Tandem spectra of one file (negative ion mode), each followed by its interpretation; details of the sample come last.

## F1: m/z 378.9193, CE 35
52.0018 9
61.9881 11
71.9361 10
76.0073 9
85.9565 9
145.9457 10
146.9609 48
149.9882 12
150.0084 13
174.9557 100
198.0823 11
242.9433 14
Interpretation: Likely inorganic or metal-containing ion. Estimated probability 0.80. RT 6.2 min.

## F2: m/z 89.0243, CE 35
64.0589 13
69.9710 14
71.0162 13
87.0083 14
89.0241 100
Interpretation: Best ion formula, uncertain: C3H5O3-. This spectrum alone may not be enough to confirm it. RT 6.2 min.

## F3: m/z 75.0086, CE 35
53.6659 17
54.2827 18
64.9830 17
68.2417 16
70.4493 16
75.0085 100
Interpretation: The ion is C2H3O3-. This scan alone may not settle the call. RT 6.2 min.

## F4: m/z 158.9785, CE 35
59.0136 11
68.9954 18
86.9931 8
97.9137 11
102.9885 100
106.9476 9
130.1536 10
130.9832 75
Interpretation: Losses from the precursor: CO to 130.9832. No formula scored well. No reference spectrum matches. RT 6.2 min.

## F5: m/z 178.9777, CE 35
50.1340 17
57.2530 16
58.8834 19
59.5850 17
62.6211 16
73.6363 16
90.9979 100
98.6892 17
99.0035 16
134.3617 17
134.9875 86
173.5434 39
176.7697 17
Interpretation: Likely inorganic or metal-containing ion. This scan alone may not settle the call. Estimated probability 0.78. RT 6.2 min.

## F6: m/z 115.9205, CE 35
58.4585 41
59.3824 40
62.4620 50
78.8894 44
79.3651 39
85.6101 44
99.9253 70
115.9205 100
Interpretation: Likely inorganic or metal-containing ion. This scan alone may not settle the call. Estimated probability 0.78. RT 6.3 min.

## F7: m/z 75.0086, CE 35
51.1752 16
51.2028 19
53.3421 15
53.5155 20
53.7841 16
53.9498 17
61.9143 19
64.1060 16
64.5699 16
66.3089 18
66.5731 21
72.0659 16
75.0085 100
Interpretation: The ion is C2H3O3-. This scan alone may not settle the call. Some main peaks are unassigned, so the spectrum may be mixed. RT 6.3 min.

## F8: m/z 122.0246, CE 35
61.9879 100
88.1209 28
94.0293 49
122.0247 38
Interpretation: Best ion formula, uncertain: C6H4NO2-. This scan alone may not settle the call. Some main peaks are unassigned, so the spectrum may be mixed. RT 6.3 min.

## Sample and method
Source: Vibrio cholerae
MS platform: Thermo Fusion Orbitrap
This injection: strain: N16961 background; method: rp neg; material: bacterial cells
Title: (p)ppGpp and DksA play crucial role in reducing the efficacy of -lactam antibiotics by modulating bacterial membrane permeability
